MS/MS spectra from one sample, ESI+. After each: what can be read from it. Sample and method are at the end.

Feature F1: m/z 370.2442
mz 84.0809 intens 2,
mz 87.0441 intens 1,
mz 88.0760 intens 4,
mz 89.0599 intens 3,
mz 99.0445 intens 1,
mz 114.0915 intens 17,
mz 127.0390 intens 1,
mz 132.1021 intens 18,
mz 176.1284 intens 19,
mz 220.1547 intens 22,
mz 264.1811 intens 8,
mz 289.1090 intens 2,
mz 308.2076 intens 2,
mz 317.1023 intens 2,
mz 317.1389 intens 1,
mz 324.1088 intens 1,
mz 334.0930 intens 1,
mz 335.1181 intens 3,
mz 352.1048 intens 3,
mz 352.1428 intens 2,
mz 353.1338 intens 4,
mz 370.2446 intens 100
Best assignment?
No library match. No confident formula. Fragments with one fitting formula: 132.1021 C6H14NO2+, 127.0390 C6H7O3+, 114.0915 C6H12NO+, 89.0599 C4H9O2+, 88.0760 C4H10NO+, 87.0441 C4H7O2+, 84.0809 C5H10N+. RT = 143 s

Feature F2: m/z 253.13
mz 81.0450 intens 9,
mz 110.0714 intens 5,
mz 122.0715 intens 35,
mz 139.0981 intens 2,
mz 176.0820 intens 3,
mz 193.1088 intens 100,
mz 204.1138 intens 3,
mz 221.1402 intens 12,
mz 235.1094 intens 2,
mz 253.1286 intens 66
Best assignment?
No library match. No confident formula. Fragments with one fitting formula: 122.0715 C6H8N3+, 81.0450 C4H5N2+. RT = 62 s

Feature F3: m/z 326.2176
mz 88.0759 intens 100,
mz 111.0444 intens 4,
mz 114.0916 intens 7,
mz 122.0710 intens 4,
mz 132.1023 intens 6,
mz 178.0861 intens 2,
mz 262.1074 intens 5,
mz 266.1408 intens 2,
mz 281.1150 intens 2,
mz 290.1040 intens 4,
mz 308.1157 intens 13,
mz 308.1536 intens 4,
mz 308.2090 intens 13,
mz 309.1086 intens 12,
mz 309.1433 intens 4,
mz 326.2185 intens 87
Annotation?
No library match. No confident formula. Fragments with one fitting formula: 132.1023 C6H14NO2+, 114.0916 C6H12NO+, 88.0759 C4H10NO+. RT = 126 s

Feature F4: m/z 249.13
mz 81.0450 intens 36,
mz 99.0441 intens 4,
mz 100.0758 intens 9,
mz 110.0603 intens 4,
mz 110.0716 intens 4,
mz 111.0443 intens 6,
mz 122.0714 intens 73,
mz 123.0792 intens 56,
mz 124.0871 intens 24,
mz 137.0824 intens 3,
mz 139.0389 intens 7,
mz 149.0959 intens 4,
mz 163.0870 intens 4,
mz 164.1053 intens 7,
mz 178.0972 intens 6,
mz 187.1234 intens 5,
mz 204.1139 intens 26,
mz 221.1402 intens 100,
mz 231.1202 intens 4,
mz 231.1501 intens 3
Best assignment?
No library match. No confident formula. RT = 93 s

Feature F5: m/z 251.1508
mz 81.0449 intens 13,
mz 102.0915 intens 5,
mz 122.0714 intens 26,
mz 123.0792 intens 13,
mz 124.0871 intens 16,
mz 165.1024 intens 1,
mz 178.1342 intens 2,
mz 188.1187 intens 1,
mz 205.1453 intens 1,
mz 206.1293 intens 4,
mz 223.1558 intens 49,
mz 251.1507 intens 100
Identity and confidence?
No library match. No confident formula. Fragments with one fitting formula: 124.0871 C6H10N3+, 122.0714 C6H8N3+, 102.0915 C5H12NO+, 81.0449 C4H5N2+. RT = 39 s

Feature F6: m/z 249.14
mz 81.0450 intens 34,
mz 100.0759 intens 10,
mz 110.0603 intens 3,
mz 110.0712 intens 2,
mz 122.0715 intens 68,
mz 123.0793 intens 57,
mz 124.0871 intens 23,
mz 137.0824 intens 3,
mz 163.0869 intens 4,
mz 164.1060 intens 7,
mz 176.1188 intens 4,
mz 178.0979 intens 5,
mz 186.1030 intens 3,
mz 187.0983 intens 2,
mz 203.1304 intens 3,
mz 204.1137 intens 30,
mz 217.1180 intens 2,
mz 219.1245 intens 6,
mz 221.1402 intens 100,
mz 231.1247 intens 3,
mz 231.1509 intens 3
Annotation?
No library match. No confident formula. Fragments with one fitting formula: 100.0759 C5H10NO+. RT = 39 s

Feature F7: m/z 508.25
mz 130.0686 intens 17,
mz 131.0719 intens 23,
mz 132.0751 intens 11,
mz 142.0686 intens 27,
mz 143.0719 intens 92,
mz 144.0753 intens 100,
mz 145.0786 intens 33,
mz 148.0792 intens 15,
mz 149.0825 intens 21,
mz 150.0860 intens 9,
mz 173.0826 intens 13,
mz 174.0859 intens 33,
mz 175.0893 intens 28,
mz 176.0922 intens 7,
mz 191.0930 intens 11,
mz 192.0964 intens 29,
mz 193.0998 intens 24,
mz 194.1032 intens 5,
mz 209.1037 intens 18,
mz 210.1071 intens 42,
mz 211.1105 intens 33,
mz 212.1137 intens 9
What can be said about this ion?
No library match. No confident formula. Fragments with one fitting formula: 173.0826 C9H9N4+, 149.0825 C7H9N4+. RT = 149 s

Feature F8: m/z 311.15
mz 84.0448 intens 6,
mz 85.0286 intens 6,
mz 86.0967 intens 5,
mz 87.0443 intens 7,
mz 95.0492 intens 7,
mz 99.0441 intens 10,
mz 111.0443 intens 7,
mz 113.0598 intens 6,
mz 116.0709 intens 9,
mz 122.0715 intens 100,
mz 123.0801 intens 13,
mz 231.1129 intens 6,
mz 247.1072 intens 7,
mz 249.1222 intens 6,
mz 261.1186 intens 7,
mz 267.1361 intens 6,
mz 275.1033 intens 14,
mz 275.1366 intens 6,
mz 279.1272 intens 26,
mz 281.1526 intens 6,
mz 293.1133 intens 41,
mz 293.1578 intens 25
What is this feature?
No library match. No confident formula. Fragments with one fitting formula: 122.0715 C6H8N3+, 116.0709 C5H10NO2+, 113.0598 C6H9O2+, 111.0443 C6H7O2+, 99.0441 C5H7O2+, 95.0492 C6H7O+, 87.0443 C4H7O2+, 85.0286 C4H5O2+. RT = 38 s

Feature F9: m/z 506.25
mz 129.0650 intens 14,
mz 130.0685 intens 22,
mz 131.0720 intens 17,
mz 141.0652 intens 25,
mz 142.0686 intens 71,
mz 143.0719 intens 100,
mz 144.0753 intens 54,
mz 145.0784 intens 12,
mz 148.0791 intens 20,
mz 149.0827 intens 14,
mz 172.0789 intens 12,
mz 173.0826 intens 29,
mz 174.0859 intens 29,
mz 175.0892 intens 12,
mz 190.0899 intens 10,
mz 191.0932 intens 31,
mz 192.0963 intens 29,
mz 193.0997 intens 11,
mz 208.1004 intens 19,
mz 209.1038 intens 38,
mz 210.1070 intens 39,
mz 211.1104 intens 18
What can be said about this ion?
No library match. No confident formula. Fragments with one fitting formula: 173.0826 C9H9N4+, 149.0827 C7H9N4+. RT = 151 s

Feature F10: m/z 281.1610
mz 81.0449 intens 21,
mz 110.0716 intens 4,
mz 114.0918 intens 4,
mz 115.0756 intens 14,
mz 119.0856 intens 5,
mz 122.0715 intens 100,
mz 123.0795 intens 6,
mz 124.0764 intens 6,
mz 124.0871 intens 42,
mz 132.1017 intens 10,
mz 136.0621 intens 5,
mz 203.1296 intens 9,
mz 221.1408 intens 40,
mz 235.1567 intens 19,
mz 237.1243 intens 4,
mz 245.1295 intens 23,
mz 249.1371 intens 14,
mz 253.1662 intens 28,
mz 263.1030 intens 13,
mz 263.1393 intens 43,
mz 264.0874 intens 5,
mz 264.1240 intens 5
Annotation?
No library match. No confident formula. Fragments with one fitting formula: 132.1017 C6H14NO2+, 124.0871 C6H10N3+, 124.0764 C7H10NO+, 122.0715 C6H8N3+, 115.0756 C6H11O2+, 81.0449 C4H5N2+. RT = 138 s

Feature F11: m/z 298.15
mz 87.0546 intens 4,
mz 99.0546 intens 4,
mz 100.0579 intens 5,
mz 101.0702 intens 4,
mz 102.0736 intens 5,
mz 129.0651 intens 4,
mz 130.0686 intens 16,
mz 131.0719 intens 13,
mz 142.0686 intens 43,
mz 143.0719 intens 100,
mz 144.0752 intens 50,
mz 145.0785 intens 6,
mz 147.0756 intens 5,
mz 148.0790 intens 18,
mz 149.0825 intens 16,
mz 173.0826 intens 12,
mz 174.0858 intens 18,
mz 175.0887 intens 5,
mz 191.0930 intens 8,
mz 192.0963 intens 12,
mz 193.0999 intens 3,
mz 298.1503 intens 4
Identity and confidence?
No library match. No confident formula. Fragments with one fitting formula: 149.0825 C7H9N4+. RT = 154 s

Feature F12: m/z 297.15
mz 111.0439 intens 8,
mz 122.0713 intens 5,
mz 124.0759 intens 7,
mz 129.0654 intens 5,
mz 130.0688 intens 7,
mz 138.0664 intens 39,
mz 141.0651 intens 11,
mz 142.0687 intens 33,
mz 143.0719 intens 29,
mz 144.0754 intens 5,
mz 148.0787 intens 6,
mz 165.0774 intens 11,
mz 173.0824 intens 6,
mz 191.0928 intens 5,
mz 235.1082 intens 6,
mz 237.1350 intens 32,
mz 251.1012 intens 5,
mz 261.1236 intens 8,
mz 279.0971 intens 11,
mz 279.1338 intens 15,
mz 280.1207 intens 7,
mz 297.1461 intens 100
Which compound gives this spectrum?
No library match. No confident formula. Fragments with one fitting formula: 138.0664 C6H8N3O+, 122.0713 C6H8N3+, 111.0439 C6H7O2+. RT = 119 s

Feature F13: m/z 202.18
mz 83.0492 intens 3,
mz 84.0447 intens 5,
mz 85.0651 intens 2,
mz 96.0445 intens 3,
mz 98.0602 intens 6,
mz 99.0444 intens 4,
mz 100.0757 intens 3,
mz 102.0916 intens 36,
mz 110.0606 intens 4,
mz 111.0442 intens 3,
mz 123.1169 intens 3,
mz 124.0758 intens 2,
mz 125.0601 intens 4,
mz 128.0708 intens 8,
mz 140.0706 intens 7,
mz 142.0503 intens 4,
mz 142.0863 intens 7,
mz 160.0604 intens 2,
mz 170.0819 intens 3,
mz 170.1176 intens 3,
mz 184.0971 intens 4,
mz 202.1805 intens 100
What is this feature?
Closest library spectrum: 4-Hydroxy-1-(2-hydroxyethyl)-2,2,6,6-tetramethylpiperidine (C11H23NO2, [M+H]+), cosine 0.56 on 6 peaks; too weak to name it. No confident formula. Fragments with one fitting formula: 102.0916 C5H12NO+, 100.0757 C5H10NO+, 85.0651 C5H9O+. RT = 53 s

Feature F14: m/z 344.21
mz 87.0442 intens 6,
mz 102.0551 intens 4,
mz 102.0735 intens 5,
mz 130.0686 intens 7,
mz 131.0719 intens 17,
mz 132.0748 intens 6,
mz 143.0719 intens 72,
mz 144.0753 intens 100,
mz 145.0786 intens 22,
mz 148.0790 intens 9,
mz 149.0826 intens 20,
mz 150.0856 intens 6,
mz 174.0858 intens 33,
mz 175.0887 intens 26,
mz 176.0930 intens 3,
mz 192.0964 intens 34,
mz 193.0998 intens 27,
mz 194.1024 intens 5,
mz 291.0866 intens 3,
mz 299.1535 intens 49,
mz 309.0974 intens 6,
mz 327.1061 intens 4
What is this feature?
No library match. No confident formula. Fragments with one fitting formula: 149.0826 C7H9N4+, 87.0442 C4H7O2+. RT = 157 s

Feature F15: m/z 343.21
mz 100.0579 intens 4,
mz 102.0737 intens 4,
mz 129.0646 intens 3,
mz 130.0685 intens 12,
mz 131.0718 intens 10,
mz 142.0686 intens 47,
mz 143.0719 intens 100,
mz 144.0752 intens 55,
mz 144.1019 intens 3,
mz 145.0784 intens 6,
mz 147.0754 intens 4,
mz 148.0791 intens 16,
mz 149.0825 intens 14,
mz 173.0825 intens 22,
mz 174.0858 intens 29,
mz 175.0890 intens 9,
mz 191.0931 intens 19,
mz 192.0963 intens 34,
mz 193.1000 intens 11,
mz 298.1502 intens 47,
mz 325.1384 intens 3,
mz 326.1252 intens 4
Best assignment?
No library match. No confident formula. Fragments with one fitting formula: 149.0825 C7H9N4+. RT = 152 s

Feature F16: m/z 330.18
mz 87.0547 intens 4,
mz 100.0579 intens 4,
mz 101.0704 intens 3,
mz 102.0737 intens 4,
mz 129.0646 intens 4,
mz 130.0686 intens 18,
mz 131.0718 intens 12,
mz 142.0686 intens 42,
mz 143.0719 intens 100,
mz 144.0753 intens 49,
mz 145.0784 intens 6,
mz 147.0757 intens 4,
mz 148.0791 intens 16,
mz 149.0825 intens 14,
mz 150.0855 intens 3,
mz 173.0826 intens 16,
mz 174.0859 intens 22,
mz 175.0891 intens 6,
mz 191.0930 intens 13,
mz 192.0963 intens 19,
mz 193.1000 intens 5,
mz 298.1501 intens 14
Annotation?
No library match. No confident formula. Fragments with one fitting formula: 149.0825 C7H9N4+. RT = 117 s

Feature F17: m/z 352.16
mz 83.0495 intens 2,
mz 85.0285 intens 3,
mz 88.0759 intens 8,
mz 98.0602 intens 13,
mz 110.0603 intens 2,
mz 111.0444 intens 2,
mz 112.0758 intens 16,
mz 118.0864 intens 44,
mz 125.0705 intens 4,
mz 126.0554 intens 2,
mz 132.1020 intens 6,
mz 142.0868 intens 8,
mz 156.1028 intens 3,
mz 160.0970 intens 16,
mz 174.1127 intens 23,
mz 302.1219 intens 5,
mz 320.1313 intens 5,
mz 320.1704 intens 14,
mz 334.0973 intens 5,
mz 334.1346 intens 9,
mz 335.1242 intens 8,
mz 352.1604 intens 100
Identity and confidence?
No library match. No confident formula. Fragments with one fitting formula: 174.1127 C8H16NO3+, 160.0970 C7H14NO3+, 142.0868 C7H12NO2+, 132.1020 C6H14NO2+, 118.0864 C5H12NO2+, 112.0758 C6H10NO+, 98.0602 C5H8NO+, 88.0759 C4H10NO+. RT = 120 s

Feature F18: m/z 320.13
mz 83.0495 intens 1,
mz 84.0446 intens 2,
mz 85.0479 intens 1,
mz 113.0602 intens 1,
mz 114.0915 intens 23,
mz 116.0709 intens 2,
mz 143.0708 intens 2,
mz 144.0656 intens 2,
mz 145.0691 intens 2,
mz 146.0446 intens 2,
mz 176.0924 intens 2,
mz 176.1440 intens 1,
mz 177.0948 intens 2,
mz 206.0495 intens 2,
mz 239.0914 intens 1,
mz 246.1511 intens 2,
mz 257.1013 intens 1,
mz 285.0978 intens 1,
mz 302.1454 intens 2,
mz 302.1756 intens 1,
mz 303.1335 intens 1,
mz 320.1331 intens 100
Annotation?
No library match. No confident formula. Fragments with one fitting formula: 144.0656 C6H10NO3+, 116.0709 C5H10NO2+, 114.0915 C6H12NO+, 84.0446 C4H6NO+. RT = 157 s

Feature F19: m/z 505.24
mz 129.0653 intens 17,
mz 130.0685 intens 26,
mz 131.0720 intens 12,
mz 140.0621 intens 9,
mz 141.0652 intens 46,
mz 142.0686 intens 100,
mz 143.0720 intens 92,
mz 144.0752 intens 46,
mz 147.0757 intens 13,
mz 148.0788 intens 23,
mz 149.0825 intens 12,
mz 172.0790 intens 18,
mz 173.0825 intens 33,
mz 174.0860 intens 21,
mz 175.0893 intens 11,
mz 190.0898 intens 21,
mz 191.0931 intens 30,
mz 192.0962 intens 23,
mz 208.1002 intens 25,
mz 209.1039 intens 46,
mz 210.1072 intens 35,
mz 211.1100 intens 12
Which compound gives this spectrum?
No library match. No confident formula. Fragments with one fitting formula: 173.0825 C9H9N4+, 149.0825 C7H9N4+. RT = 148 s

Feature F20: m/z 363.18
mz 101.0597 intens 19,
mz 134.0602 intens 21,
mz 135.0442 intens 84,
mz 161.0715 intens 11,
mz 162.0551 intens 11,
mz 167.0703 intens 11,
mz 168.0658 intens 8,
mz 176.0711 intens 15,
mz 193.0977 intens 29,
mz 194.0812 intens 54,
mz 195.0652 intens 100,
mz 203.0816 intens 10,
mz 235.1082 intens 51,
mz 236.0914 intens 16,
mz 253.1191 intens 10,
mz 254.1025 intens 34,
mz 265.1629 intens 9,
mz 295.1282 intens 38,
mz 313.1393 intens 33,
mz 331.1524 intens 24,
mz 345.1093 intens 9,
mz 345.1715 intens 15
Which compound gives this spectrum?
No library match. No confident formula. Fragments with one fitting formula: 168.0658 C8H10NO3+, 101.0597 C5H9O2+. RT = 132 s

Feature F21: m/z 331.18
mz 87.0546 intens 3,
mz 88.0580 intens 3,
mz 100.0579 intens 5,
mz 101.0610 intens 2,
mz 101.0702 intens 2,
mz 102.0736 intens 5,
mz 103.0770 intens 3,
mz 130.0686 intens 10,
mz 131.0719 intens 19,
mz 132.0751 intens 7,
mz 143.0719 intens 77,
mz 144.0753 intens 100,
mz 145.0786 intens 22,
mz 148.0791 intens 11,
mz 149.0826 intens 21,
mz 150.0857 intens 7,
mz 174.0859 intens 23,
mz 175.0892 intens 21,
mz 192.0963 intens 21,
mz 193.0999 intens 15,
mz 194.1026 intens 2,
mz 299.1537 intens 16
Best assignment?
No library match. No confident formula. RT = 120 s

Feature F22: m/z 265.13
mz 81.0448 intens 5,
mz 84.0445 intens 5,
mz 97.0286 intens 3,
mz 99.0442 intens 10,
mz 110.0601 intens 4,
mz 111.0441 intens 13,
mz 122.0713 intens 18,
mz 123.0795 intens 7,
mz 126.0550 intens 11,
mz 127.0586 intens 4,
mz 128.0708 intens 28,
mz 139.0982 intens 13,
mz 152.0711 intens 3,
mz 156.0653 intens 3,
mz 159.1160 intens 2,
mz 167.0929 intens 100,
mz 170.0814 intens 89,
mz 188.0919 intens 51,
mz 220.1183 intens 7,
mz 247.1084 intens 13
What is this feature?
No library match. No confident formula. Fragments with one fitting formula: 170.0814 C8H12NO3+, 167.0929 C7H11N4O+, 139.0982 C6H11N4+, 128.0708 C6H10NO2+, 126.0550 C6H8NO2+, 122.0713 C6H8N3+, 99.0442 C5H7O2+, 81.0448 C4H5N2+. RT = 88 s

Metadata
Source given for the study: environmental samples
Instrument: Q Exactive
Material: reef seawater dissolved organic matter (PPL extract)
Extract: solid-phase extraction (PPL)
Setting: coral reef, Moorea
Project: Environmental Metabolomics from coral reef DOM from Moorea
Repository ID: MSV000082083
